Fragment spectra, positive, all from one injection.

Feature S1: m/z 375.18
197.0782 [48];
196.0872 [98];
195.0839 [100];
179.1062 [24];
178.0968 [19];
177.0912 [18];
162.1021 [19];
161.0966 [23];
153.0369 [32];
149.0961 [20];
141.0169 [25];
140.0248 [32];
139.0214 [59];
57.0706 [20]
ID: By mass alone: 149.0961 C10H13O+. Retention 397 s.

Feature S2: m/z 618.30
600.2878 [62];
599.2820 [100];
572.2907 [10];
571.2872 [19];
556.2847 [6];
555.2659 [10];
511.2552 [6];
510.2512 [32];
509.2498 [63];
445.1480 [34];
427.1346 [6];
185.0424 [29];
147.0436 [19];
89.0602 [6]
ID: By mass alone: 89.0602 C4H9O2+. Retention 397 s.

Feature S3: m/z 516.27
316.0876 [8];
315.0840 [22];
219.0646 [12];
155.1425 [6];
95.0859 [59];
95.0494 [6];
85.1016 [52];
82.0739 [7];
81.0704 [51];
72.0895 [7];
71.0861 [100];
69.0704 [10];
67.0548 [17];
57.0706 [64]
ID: By mass alone: 95.0859 C7H11+, 95.0494 C6H7O+, 85.1016 C6H13+, 81.0704 C6H9+, 71.0861 C5H11+, 69.0704 C5H9+, 67.0548 C5H7+. Retention 401 s.

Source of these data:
Sample origin: Euphorbiaceae
Acquired on: Q-Exactive Plus
Preparation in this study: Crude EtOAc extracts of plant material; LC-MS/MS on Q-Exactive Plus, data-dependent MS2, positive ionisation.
Sample metadata: method: Q-Exactive Plus, ddMS2, positive mode; extract: ethyl acetate; material: plant crude extract; setting: New Caledonia
Project: New Caledonian Euphorbiaceae part2
